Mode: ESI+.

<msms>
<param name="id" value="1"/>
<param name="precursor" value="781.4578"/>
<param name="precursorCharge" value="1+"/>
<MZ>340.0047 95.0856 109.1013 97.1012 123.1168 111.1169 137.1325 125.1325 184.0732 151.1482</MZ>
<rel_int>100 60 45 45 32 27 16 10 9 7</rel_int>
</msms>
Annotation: Low-mass fragments fit 109.1013 C8H13+, 97.1012 C7H13+, 95.0856 C7H11+. Formula: undetermined. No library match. It comes off at 3974 s.

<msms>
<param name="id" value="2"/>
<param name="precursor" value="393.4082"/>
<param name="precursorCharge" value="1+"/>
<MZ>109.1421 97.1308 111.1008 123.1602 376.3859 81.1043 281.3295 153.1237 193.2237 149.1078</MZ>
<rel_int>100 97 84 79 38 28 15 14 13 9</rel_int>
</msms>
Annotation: Composition C27H53O+; not identified further. This scan alone may not settle the call. Some main peaks are unassigned, so the spectrum may be mixed. It comes off at 3930 s.

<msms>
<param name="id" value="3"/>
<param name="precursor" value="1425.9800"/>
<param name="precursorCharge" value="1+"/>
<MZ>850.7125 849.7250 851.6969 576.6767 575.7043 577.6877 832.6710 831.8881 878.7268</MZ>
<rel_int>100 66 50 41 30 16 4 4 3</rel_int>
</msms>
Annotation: Tentative composition C77H144NaO17P2+. This scan alone may not settle the call. Some main peaks are unassigned, so the spectrum may be mixed. It comes off at 3946 s.

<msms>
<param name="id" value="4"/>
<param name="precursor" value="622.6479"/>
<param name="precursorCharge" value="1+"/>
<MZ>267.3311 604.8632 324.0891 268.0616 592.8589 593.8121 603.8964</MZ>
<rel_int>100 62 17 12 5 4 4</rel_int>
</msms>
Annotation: Tentative composition C41H84NO2+. This scan alone may not settle the call. It comes off at 3947 s.

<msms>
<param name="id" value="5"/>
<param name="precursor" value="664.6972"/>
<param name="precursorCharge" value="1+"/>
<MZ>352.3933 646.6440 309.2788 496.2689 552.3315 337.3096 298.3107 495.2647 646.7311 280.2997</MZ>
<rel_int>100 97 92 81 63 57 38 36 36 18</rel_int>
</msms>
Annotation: Formula: undetermined. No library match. It comes off at 3925 s.

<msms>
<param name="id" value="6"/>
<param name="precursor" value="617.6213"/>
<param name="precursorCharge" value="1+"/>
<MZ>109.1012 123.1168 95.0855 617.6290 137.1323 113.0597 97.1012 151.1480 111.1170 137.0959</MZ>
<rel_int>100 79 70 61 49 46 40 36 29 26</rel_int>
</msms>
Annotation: Low-mass fragments fit 123.1168 C9H15+, 109.1012 C8H13+, 95.0855 C7H11+. Ranked ion formulas (unconfirmed): C42H81O2+ 0.68. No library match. It comes off at 3980 s.

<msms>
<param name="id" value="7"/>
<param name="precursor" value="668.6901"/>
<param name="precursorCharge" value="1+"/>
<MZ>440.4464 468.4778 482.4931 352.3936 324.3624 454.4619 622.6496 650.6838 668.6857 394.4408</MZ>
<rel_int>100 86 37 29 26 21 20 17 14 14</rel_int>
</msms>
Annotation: Neutral losses: C2H6O to 622.6496. Tentative composition C43H90NO3+. It comes off at 3927 s.

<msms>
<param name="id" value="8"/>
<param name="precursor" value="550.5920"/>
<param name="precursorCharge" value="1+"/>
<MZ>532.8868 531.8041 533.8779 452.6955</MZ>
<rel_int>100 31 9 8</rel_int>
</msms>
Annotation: Tentative composition C37H76NO+. It comes off at 3961 s.

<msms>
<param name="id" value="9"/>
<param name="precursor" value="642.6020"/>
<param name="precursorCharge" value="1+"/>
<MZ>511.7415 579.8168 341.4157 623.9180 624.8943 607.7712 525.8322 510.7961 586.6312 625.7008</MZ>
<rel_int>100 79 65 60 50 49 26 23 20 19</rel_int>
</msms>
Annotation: Tentative composition C39H80NO5+. Some main peaks are unassigned, so the spectrum may be mixed. It comes off at 3933 s.

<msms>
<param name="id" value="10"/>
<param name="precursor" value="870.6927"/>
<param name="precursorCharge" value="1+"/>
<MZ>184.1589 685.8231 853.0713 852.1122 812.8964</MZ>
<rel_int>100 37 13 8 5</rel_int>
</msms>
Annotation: Tentative composition C50H97NO8P+. This scan alone may not settle the call. Some main peaks are unassigned, so the spectrum may be mixed. It comes off at 3934 s.

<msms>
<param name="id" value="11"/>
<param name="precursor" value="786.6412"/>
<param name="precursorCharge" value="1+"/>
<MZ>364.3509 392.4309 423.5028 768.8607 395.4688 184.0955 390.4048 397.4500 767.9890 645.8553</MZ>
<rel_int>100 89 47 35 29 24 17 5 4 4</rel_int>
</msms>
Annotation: Composition C45H89NO7P+; not identified further. This scan alone may not settle the call. Some main peaks are unassigned, so the spectrum may be mixed. It comes off at 3930 s.

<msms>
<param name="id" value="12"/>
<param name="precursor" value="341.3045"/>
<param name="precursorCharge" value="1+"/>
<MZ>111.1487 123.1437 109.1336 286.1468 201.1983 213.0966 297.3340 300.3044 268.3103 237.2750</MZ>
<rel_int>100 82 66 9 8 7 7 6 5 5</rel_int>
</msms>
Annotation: Composition C21H41O3+; not identified further. This scan alone may not settle the call. Some main peaks are unassigned, so the spectrum may be mixed. It comes off at 3940 s.

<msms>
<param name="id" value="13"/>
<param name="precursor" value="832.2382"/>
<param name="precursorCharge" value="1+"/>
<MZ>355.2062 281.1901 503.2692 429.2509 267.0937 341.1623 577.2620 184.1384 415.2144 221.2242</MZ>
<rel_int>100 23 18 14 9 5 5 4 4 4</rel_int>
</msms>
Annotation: Likely siloxane background ion. This scan alone may not settle the call. It comes off at 3923 s.

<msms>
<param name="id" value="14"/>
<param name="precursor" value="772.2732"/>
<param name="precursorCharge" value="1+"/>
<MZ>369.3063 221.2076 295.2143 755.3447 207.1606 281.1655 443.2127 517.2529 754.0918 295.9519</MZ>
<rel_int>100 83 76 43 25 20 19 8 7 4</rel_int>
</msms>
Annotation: Likely siloxane background ion. This scan alone may not settle the call. It comes off at 3932 s.

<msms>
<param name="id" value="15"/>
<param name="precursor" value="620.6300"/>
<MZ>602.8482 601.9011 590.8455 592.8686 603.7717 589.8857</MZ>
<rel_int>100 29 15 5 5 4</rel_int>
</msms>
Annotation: Likely inorganic or metal-containing ion. This scan alone may not settle the call. It comes off at 3914 s.

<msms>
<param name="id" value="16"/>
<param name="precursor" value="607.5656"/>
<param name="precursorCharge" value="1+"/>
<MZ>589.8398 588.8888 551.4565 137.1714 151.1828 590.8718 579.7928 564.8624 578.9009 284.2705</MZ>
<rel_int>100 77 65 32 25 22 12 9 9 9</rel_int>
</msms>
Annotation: Composition C39H75O4+; not identified further. This scan alone may not settle the call. It comes off at 3933 s.

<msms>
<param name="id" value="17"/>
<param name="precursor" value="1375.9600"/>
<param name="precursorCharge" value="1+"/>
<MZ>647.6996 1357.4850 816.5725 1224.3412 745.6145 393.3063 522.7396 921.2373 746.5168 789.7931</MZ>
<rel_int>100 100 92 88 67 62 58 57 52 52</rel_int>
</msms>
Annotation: Tentative composition C73H142NaO17P2+. Some main peaks are unassigned, so the spectrum may be mixed. It comes off at 3957 s.

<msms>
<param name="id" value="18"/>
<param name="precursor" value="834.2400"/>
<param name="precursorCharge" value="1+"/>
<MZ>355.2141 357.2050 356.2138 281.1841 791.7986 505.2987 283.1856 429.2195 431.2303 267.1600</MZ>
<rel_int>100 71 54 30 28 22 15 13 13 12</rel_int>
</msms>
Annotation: Likely siloxane background ion. This scan alone may not settle the call. It comes off at 3924 s.

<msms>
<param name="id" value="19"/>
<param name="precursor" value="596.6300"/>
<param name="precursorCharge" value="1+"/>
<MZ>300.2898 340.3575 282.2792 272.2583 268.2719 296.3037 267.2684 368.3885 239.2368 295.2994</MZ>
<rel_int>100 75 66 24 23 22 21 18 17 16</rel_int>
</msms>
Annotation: Ranked ion formulas (unconfirmed): C39H82NO2+ 0.23. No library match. It comes off at 3945 s.

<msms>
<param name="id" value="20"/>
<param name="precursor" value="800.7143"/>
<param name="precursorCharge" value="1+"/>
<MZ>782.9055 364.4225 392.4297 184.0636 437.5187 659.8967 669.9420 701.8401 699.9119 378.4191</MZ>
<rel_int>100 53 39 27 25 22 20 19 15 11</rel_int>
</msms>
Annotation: Tentative composition C51H94NO5+. This scan alone may not settle the call. Some main peaks are unassigned, so the spectrum may be mixed. It comes off at 3977 s.

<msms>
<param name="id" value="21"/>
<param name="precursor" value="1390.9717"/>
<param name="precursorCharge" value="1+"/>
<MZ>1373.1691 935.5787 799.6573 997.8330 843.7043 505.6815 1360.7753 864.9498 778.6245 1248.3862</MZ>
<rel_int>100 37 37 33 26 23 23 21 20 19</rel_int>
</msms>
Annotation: Tentative composition C75H142NO17P2+. This ion alone may not settle the call. Some main peaks are unassigned, so the spectrum may be mixed. It comes off at 3920 s.

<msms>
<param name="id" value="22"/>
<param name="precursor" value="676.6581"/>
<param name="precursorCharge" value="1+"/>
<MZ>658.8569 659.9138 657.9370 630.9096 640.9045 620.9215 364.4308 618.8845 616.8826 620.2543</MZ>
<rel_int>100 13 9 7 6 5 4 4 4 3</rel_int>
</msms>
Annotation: Tentative composition C44H86NO3+. This scan alone may not settle the call. It comes off at 3974 s.

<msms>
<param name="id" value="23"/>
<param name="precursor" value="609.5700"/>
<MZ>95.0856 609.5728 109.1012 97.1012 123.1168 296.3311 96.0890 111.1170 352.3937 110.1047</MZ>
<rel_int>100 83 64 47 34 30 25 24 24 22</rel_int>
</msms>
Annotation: Low-mass fragments fit 109.1012 C8H13+, 97.1012 C7H13+, 95.0856 C7H11+. Formula: undetermined. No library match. It comes off at 3943 s.

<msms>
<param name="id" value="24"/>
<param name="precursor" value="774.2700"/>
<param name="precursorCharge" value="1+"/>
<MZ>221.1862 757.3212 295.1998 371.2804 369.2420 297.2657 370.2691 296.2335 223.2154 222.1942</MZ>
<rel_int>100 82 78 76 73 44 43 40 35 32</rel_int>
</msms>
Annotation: Likely siloxane background ion. This scan alone may not settle the call. It comes off at 3933 s.

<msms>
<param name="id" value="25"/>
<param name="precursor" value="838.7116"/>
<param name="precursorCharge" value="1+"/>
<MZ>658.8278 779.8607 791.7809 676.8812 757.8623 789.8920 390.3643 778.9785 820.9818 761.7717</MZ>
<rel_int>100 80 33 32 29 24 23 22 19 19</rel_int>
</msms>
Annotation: Composition C50H96NO8+; not identified further. This scan alone may not settle the call. Some main peaks are unassigned, so the spectrum may be mixed. It comes off at 3922 s.

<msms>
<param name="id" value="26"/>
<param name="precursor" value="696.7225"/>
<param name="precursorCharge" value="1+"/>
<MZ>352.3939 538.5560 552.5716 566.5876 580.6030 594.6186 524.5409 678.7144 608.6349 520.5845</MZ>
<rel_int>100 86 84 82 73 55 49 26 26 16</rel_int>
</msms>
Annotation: Likely inorganic or metal-containing ion. It comes off at 3971 s.

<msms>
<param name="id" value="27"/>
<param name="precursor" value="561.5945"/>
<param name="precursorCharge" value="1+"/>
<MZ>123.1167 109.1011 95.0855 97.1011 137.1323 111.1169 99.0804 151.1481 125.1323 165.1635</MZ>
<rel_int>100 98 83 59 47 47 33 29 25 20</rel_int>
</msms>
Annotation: Low-mass fragments fit 123.1167 C9H15+, 109.1011 C8H13+, 95.0855 C7H11+. Ranked ion formulas (unconfirmed): C39H77O+ 0.38. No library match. It comes off at 3921 s.

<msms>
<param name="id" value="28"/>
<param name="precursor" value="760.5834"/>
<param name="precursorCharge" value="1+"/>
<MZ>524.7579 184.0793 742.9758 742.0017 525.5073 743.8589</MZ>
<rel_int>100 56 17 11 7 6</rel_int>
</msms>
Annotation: Tentative composition C42H83NO8P+. This scan alone may not settle the call. Some main peaks are unassigned, so the spectrum may be mixed. It comes off at 3965 s.

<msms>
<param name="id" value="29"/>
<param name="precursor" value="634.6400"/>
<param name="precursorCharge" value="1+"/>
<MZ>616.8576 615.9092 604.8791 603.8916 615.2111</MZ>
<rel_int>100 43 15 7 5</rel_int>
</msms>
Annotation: Tentative composition C42H82NO2+. What was isolated is the M+2 isotope of that ion. It comes off at 3958 s.

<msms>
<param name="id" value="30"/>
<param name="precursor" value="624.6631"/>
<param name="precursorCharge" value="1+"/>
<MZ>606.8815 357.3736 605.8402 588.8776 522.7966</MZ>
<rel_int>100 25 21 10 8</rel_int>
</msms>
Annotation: Tentative composition C41H86NO2+. It comes off at 3957 s.

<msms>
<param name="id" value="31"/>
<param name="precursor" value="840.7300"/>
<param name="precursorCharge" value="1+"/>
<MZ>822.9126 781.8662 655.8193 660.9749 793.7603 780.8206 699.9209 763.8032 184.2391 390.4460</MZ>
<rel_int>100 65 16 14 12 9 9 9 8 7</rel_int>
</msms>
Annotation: Tentative composition C50H98NO8+. This scan alone may not settle the call. Some main peaks are unassigned, so the spectrum may be mixed. It comes off at 3936 s.

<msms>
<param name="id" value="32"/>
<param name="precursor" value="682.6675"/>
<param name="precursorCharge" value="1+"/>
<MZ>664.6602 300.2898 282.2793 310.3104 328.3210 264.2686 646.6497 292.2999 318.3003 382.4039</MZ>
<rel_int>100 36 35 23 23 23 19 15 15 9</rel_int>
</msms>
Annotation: Neutral losses: H2O to 664.6602, 2 H2O to 646.6497. Ion C43H88NO4+, likely [M+H]+ of C43H87NO4; structure open. Likely class: Sphingolipids. It comes off at 3951 s.

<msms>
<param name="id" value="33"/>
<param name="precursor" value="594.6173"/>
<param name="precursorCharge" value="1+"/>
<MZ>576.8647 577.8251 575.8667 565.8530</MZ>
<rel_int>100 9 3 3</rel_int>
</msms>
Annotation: Tentative composition C39H80NO2+. It comes off at 3978 s.

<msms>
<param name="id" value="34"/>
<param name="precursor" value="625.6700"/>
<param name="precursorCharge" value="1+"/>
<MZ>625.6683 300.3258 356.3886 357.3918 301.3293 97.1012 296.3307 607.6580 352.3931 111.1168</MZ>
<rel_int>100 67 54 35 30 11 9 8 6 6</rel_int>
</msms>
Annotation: Neutral losses: H2O to 607.6580. Low-mass fragments fit 111.1168 C8H15+, 97.1012 C7H13+. Formula: undetermined. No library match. It comes off at 3948 s.

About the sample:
Sample origin: Homo sapiens
Instrument: LTQ Orbitrap Velos
Time: 48 h
Method: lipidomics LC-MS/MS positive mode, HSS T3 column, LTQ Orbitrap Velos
Treatment: mock infection
Material: primary human airway epithelial cells
Title: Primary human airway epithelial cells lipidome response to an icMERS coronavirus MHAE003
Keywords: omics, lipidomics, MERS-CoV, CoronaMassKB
